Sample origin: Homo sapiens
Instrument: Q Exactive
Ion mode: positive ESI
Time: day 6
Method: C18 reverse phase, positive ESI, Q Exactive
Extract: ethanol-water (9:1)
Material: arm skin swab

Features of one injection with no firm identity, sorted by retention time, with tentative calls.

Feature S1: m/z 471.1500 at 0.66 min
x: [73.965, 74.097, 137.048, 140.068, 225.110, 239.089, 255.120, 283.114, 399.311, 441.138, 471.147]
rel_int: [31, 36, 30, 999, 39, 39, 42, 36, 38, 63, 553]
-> Tentative composition C21H27O12+. This ion alone may not settle the call. Much of the strong signal is not assigned to this ion.

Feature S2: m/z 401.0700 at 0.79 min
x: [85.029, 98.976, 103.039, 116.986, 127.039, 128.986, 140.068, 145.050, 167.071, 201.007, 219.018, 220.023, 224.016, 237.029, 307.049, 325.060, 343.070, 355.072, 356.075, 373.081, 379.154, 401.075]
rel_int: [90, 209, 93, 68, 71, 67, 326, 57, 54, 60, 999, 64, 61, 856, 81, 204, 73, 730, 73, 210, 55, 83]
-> By mass alone: 103.039 C4H7O3+, 85.029 C4H5O2+.

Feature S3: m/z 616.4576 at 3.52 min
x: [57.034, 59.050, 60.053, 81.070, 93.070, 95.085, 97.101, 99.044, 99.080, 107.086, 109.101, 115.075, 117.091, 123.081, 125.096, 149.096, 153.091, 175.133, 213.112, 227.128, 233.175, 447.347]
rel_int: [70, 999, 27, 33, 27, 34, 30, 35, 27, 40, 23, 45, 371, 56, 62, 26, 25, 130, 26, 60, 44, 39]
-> Likely PPG (10), CC(O)COC(C)COC(C)COC(C)COC(C)COC(C)COC(C)COC(C)COC(C)COC(C)CO (C30H62O11, [M+NH4]+). Class: Organooxygen compounds. (p = 0.77).
Possible structures for C30H62O11 [M+NH4]+ (probability): PPG (10), CC(O)COC(C)COC(C)COC(C)COC(C)COC(C)COC(C)COC(C)COC(C)COC(C)CO (77%); CC(O)COC(C)COC(C)COC(C)COC(C)COCC(C)OCC(C)OCC(C)OCC(C)OCC(C)O (6%); something else (17%)
Assigned peaks: 57.034 = C3H5O+; 59.050 = C3H7O+; 107.086 = C8H11+; 115.075 = C6H11O2+; 117.091 = C6H13O2+; 175.133 = C9H19O3+; 227.128 = C12H19O4+; 233.175 = C12H25O4+
